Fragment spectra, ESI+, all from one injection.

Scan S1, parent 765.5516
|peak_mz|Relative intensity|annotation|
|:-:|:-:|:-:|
|184.0729|1.00|C5H15NO4P+|
|185.0768|0.22||
|765.5526|0.20|C43H78N2O7P+ precursor|
|186.0772|0.06||
|146.9804|0.02||
Annotation: A weak lead: SM 38:6;O3, C43H77N2O7P, [M+H]+. This scan alone may not settle the call. (p = 0.62). Retention time: 8.4 min.

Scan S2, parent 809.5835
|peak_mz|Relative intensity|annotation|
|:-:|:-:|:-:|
|184.0725|1.00|C5H15NO4P+|
|809.5793|0.32|C45H82N2O8P+ precursor|
|146.9821|0.22||
|625.5153|0.07||
|185.0762|0.06||
|749.5068|0.05|C43H74O8P+ loss of C2H8N2|
|626.5143|0.04||
|627.5201|0.04||
|603.5339|0.03||
|750.5077|0.02||
|751.5153|0.02||
|623.4955|0.02||
|604.5377|0.02||
Annotation: Tentative composition C45H82N2O8P+. This scan alone may not settle the call. (p = 0.66). Retention time: 8.4 min.

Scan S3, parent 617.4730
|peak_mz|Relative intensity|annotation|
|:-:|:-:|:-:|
|617.4694|1.00|C36H66NaO6+ precursor|
|335.2155|0.62|C18H32NaO4+|
|195.0981|0.41|C9H16NaO3+|
|615.4496|0.14||
|336.2183|0.12||
|615.4064|0.10||
|339.1847|0.09||
|317.2089|0.06||
|319.2216|0.06|C18H32NaO3+|
|540.0048|0.05||
|614.4194|0.05||
|248.1648|0.05||
|235.1246|0.04||
|217.0744|0.04||
Annotation: C36H66NaO6+; most likely C36H66O6 as [M+Na]+. No structure assigned. This scan alone may not settle the call. (p = 0.83). Retention time: 8.5 min.

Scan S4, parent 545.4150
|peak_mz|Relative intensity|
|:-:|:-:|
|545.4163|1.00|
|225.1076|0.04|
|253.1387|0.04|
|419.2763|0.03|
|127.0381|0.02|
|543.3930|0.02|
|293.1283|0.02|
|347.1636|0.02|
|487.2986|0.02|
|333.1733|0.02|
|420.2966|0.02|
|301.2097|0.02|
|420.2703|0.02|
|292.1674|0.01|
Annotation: Tentative composition C32H58NaO5+. This scan alone may not settle the call. Retention time: 8.6 min.

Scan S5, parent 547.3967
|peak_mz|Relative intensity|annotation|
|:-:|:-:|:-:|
|253.1406|1.00|C14H21O4+|
|225.1090|0.60||
|254.1463|0.14||
|547.3997|0.11|C33H55O6+ precursor|
|226.1159|0.05||
|545.4263|0.04||
|255.1398|0.03||
|317.2492|0.03||
|211.0878|0.03||
|345.2836|0.02||
|239.1201|0.02||
Annotation: C33H55O6+; most likely C33H54O6 as [M+H]+. No structure assigned. This scan alone may not settle the call. (p = 0.74). Retention time: 8.7 min.
Structure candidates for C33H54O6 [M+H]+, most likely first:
COC(=O)CCCCCCCCCCCCCCCCCCCCCOC(=O)C=Cc1ccc(O)c(OC)c1 (0.13)
COc1cc(C=CC(=O)OCCCCCCCCCCCCCCCCCCCCCCC(=O)O)ccc1O (in silico) (0.05)
not listed (0.82)

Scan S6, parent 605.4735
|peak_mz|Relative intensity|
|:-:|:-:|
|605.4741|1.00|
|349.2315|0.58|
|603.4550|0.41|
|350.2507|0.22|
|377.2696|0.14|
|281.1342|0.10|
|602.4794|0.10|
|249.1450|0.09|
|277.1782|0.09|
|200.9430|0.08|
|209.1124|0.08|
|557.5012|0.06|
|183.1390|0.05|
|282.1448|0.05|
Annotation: Tentative composition C37H65O6+. Retention time: 8.8 min.

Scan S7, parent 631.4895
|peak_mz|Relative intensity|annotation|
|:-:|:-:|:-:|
|631.4912|1.00|C37H68NaO6+ precursor|
|629.4702|0.98||
|349.2334|0.55||
|335.2189|0.34||
|309.1693|0.16|C17H25O5+|
|350.2412|0.16||
|331.2279|0.11|C21H31O3+|
|319.2228|0.10|C18H32NaO3+|
|628.4648|0.09||
|377.2663|0.07||
|320.2251|0.06||
|235.1333|0.06|C14H19O3+|
|336.2238|0.05||
|333.2361|0.05|C19H34NaO3+|
Annotation: Tentative composition C37H68NaO6+. Likely class: Glycerolipids. This scan alone may not settle the call. (p = 0.89). Retention time: 8.8 min.

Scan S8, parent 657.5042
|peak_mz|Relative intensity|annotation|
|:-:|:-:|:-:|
|657.4985|1.00|C39H70NaO6+ precursor|
|655.4881|0.77||
|377.2624|0.51|C21H38NaO4+|
|359.2537|0.40|C21H36NaO3+|
|335.2161|0.19|C18H32NaO4+|
|361.2701|0.14||
|360.2572|0.10||
|319.2274|0.09|C20H31O3+|
|378.2648|0.08||
|317.2042|0.08||
|363.2874|0.07||
|335.1804|0.06||
|615.4454|0.06||
|337.2304|0.05||
Annotation: Tentative composition C39H70NaO6+. (p = 0.66). Retention time: 8.8 min.

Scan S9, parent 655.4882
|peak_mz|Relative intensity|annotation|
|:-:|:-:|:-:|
|335.2160|1.00|C18H32NaO4+|
|655.4902|0.29|C39H68NaO6+ precursor|
|336.2165|0.17||
|317.2040|0.15||
|653.4579|0.14||
|377.2609|0.13||
|359.2506|0.09||
|337.2368|0.09|C20H33O4+|
|361.2672|0.09|C21H38NaO3+|
|233.0780|0.06|C11H14NaO4+|
|617.4158|0.05||
|319.2244|0.05||
|378.2722|0.04||
|375.2342|0.04||
Annotation: Tentative composition C39H68NaO6+. This scan alone may not settle the call. (p = 0.72). Retention time: 8.9 min.

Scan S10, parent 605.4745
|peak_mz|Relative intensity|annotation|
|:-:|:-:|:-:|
|349.2321|1.00|C19H34NaO4+|
|605.4771|0.90|C35H66NaO6+ precursor|
|209.1135|0.26|C10H18NaO3+|
|249.1452|0.24|C13H22NaO3+|
|350.2355|0.22||
|603.4496|0.17||
|602.4597|0.07||
|351.2304|0.05||
|331.2260|0.04|C21H31O3+|
|210.1187|0.03||
|348.2485|0.03||
|331.2052|0.03||
|250.1466|0.03||
|235.1278|0.03||
Annotation: Tentative composition C35H66NaO6+. (p = 0.62). Retention time: 8.9 min.

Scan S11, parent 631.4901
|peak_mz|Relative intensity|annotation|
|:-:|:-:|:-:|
|349.2337|1.00||
|631.4885|1.00|C37H68NaO6+ precursor|
|377.2635|0.45|C21H38NaO4+|
|629.4741|0.37||
|249.1443|0.29|C13H22NaO3+|
|237.1463|0.24||
|350.2344|0.18||
|335.2184|0.15||
|378.2672|0.09||
|377.2122|0.08||
|333.2353|0.06||
|359.2576|0.06||
|347.2185|0.06||
|277.1642|0.05|C13H25O6+|
Annotation: C37H68NaO6+; most likely C37H68O6 as [M+Na]+. No structure assigned. This scan alone may not settle the call. (p = 0.87). Retention time: 8.9 min.

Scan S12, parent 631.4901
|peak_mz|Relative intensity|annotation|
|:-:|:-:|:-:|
|349.2331|1.00|C19H34NaO4+|
|631.4890|0.73|C37H68NaO6+ precursor|
|629.4768|0.26||
|249.1461|0.23||
|377.2629|0.22|C21H38NaO4+|
|350.2360|0.20||
|237.1476|0.09|C14H21O3+|
|209.1162|0.07|C12H17O3+|
|378.2654|0.07||
|628.4576|0.06||
|335.2160|0.05|C18H32NaO4+|
|359.2458|0.05||
|293.2082|0.04||
|277.1783|0.04||
Annotation: C37H68NaO6+; most likely C37H68O6 as [M+Na]+. No structure assigned. Likely class: Glycerolipids. This scan alone may not settle the call. (p = 0.88). Retention time: 8.9 min.

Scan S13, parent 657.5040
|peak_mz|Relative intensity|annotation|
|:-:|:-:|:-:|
|377.2649|1.00||
|657.5065|0.81|C39H70NaO6+ precursor|
|335.2168|0.53|C18H32NaO4+|
|277.1757|0.26|C15H26NaO3+|
|655.4900|0.23||
|378.2703|0.20||
|317.2039|0.19||
|336.2271|0.12||
|654.4760|0.10||
|237.1434|0.10|C12H22NaO3+|
|318.2093|0.09||
|337.2344|0.08||
|319.2185|0.07||
|278.1766|0.05||
Annotation: C39H70NaO6+; most likely C39H70O6 as [M+Na]+. No structure assigned. (p = 0.85). Retention time: 9.0 min.

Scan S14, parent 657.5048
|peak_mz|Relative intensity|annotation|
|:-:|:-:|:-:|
|657.5031|1.00|C39H70NaO6+ precursor|
|377.2645|0.86||
|335.2178|0.24||
|655.4886|0.23||
|277.1754|0.21|C15H26NaO3+|
|237.1461|0.19||
|378.2671|0.19||
|359.2510|0.17||
|317.2068|0.16|C18H30NaO3+|
|654.4704|0.11||
|615.4588|0.08|C36H64NaO6+ loss of C3H6|
|318.2133|0.08||
|361.2652|0.08||
|319.2157|0.07||
Annotation: C39H70NaO6+; most likely C39H70O6 as [M+Na]+. No structure assigned. (p = 0.85). Retention time: 9.0 min.

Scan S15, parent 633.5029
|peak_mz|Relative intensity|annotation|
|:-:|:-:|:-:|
|633.5042|1.00|C39H69O6+ precursor|
|377.2643|0.71|C23H37O4+|
|631.4891|0.55||
|349.2337|0.18|C21H33O4+|
|378.2669|0.17||
|209.1135|0.10||
|335.2193|0.07|C20H31O4+|
|591.4636|0.05|C36H63O6+ loss of C3H6|
|350.2357|0.05||
|589.4483|0.04|C36H61O6+ loss of C3H8|
|249.1073|0.04||
|379.2699|0.04||
|359.2522|0.04||
|630.4758|0.03||
Annotation: Tentative composition C39H69O6+. Retention time: 9.1 min.

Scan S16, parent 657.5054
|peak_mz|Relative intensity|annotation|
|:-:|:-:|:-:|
|377.2646|1.00||
|657.5045|0.75|C39H70NaO6+ precursor|
|359.2517|0.39|C21H36NaO3+|
|655.4844|0.37||
|319.2191|0.20||
|335.2145|0.19||
|378.2654|0.18||
|321.2365|0.09|C18H34NaO3+|
|361.2679|0.09|C21H38NaO3+|
|360.2491|0.08||
|237.1439|0.08|C12H22NaO3+|
|654.4800|0.05||
|317.2107|0.05|C20H29O3+|
|375.2478|0.05|C21H36NaO4+|
Annotation: C39H70NaO6+; most likely C39H70O6 as [M+Na]+. No structure assigned. (p = 0.84). Retention time: 9.1 min.

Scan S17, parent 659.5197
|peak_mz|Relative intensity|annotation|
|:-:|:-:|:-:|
|659.5170|1.00|C39H72NaO6+ precursor|
|377.2642|0.69||
|657.5054|0.57||
|378.2674|0.15||
|359.2534|0.14|C21H36NaO3+|
|335.2187|0.08||
|656.4928|0.05||
|657.3790|0.05||
|321.2365|0.05|C18H34NaO3+|
|360.2580|0.05||
|319.2254|0.05||
|617.4684|0.04|C36H66NaO6+ loss of C3H6|
|615.4551|0.03|C36H64NaO6+ loss of C3H8|
|320.2190|0.03||
Annotation: Tentative composition C39H72NaO6+. Retention time: 9.1 min.

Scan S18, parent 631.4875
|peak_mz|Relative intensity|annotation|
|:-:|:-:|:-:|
|631.4872|1.00|C37H68NaO6+ precursor|
|349.2318|0.45|C19H34NaO4+|
|377.2674|0.22||
|249.1059|0.15||
|350.2348|0.10||
|629.4699|0.09||
|331.2210|0.06|C19H32NaO3+|
|348.2490|0.06||
|209.1122|0.05||
|335.2157|0.05|C18H32NaO4+|
|591.4540|0.04|C34H64NaO6+ loss of C3H4|
|321.2344|0.04||
|378.2680|0.04||
|235.1337|0.04|C14H19O3+|
Annotation: C37H68NaO6+; most likely C37H68O6 as [M+Na]+. No structure assigned. Likely class: Glycerolipids. This scan alone may not settle the call. (p = 0.84). Retention time: 9.1 min.

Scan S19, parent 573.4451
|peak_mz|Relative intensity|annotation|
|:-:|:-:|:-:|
|573.4427|1.00|C34H62NaO5+ precursor|
|317.2063|0.76|C18H30NaO3+|
|318.2014|0.19||
|253.1335|0.19||
|317.1322|0.10||
|291.1553|0.08|C15H24NaO4+|
|571.4345|0.07||
|107.0877|0.06||
|319.1665|0.06||
|473.3532|0.05||
|277.2131|0.05||
|195.0978|0.05|C9H16NaO3+|
|251.1307|0.04||
|137.0972|0.04||
Annotation: Tentative composition C34H62NaO5+. This scan alone may not settle the call. (p = 0.74). Retention time: 9.1 min.

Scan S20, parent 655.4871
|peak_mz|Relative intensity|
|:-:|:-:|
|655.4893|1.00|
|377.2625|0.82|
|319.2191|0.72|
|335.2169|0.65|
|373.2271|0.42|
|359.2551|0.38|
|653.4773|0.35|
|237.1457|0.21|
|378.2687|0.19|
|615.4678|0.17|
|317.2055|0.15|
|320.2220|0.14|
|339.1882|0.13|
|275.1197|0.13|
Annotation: Tentative composition C39H68NaO6+. This ion alone may not settle the call. Retention time: 9.1 min.

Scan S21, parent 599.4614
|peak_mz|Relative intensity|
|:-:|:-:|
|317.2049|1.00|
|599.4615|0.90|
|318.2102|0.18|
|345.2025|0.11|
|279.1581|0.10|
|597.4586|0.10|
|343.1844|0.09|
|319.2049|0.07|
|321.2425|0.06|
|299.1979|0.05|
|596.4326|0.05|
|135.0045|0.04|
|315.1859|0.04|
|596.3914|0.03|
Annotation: Tentative composition C38H63O5+. This scan alone may not settle the call. Retention time: 9.2 min.

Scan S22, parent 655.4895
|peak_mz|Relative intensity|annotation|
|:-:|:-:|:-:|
|655.4868|1.00|C39H68NaO6+ precursor|
|377.2646|0.90||
|335.2158|0.44|C18H32NaO4+|
|653.4753|0.34||
|319.2225|0.30|C18H32NaO3+|
|375.2496|0.18||
|359.2571|0.18||
|321.2354|0.17||
|237.1460|0.16||
|277.1771|0.16||
|373.2332|0.15||
|357.2373|0.14|C21H34NaO3+|
|361.2658|0.08||
|336.2187|0.08||
Annotation: Tentative composition C39H68NaO6+. The call may need more than this one scan. (p = 0.56). Retention time: 9.2 min.

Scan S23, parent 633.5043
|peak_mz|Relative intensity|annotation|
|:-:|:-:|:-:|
|377.2631|1.00|C21H38NaO4+|
|633.5043|0.98|C37H70NaO6+ precursor|
|237.1440|0.38|C12H22NaO3+|
|631.4838|0.28||
|378.2664|0.24||
|277.1737|0.15||
|630.4736|0.11||
|249.1093|0.07||
|349.2295|0.07||
|335.2175|0.07|C18H32NaO4+|
|238.1463|0.05||
|591.4545|0.04|C34H64NaO6+ loss of C3H6|
|379.2730|0.04||
|278.1805|0.03||
Annotation: Tentative composition C37H70NaO6+. Retention time: 9.2 min.

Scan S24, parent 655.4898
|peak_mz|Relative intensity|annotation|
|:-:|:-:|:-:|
|377.2633|1.00|C21H38NaO4+|
|655.4902|0.96|C39H68NaO6+ precursor|
|277.1755|0.24|C15H26NaO3+|
|335.2169|0.19|C18H32NaO4+|
|375.2485|0.19||
|237.1447|0.17|C12H22NaO3+|
|653.4744|0.11||
|613.4482|0.11||
|359.2509|0.09||
|319.2184|0.09||
|321.2381|0.08|C18H34NaO3+|
|357.2354|0.07||
|615.4572|0.07||
|333.2076|0.07||
Annotation: Tentative composition C39H68NaO6+. Retention time: 9.2 min.

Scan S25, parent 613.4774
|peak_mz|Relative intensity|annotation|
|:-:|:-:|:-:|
|317.2059|1.00|C18H30NaO3+|
|319.2218|0.70|C18H32NaO3+|
|613.4751|0.27|C37H66NaO5+ precursor|
|320.2285|0.22||
|318.2097|0.22||
|177.0152|0.15|C7H6NaO4+|
|331.2183|0.15||
|611.4530|0.11||
|333.2397|0.08||
|545.3516|0.07||
|315.2317|0.05|C21H31O2+|
|283.2678|0.05||
|319.1636|0.04||
|545.2815|0.04||
Annotation: Tentative composition C37H66NaO5+. This ion alone may not settle the call. (p = 0.53). Retention time: 9.3 min.

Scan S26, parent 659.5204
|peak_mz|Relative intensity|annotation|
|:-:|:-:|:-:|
|377.2629|1.00|C21H38NaO4+|
|659.5200|0.93|C39H72NaO6+ precursor|
|237.1446|0.43|C12H22NaO3+|
|378.2684|0.24||
|657.5046|0.17||
|277.1761|0.11|C15H26NaO3+|
|656.4953|0.08||
|335.2167|0.08|C18H32NaO4+|
|238.1506|0.07||
|317.2064|0.05|C18H30NaO3+|
|379.2712|0.04||
|617.4784|0.04||
|359.2527|0.04||
|263.1591|0.03||
Annotation: Tentative composition C39H72NaO6+. This scan alone may not settle the call. (p = 0.69). Retention time: 9.3 min.

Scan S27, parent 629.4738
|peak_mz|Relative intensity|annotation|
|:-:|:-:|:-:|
|629.4731|1.00|C37H66NaO6+ precursor|
|377.2630|0.18|C21H38NaO4+|
|349.2342|0.08||
|347.2130|0.06||
|237.1478|0.06|C14H21O3+|
|375.2527|0.03|C23H35O4+|
|627.4890|0.03||
|627.4462|0.03||
|249.1409|0.03||
|321.2371|0.02|C18H34NaO3+|
|319.2205|0.02||
|335.2221|0.02|C20H31O4+|
|375.2296|0.02||
|348.2187|0.02||
Annotation: Tentative composition C37H66NaO6+. Retention time: 9.3 min.

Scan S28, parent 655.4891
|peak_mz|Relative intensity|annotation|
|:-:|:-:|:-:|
|655.4890|1.00|C39H68NaO6+ precursor|
|373.2326|0.39|C21H34NaO4+|
|377.2639|0.18|C21H38NaO4+|
|374.2379|0.09||
|653.4844|0.05||
|359.2528|0.05|C21H36NaO3+|
|375.2504|0.04||
|331.1821|0.04||
|237.1462|0.04||
|335.2146|0.03||
|617.4671|0.03||
|345.2317|0.02||
|321.2276|0.02|C16H33O6+|
|291.1939|0.02||
Annotation: Tentative composition C39H68NaO6+. The call may need more than this one scan. (p = 0.53). Retention time: 9.4 min.

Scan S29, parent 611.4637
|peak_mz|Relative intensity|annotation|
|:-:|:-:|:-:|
|611.4625|1.00|C37H64NaO5+ precursor|
|331.2227|0.59|C19H32NaO3+|
|333.2391|0.20||
|319.2229|0.17|C18H32NaO3+|
|283.2646|0.14||
|329.2079|0.14||
|332.2275|0.13||
|608.4213|0.07||
|609.4231|0.06||
|200.9543|0.06||
|330.2143|0.06||
|321.2435|0.05|C20H33O3+|
|317.2056|0.04|C18H30NaO3+|
|334.2266|0.04||
Annotation: Tentative composition C37H64NaO5+. Retention time: 9.4 min.

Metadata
Source given for the study: animalia
Instrument: maXis
Preparation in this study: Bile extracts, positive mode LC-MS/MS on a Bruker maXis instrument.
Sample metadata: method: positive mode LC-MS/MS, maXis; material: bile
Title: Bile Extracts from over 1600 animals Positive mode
Keywords: Bile Acids, Animals, Bile Salts
MassIVE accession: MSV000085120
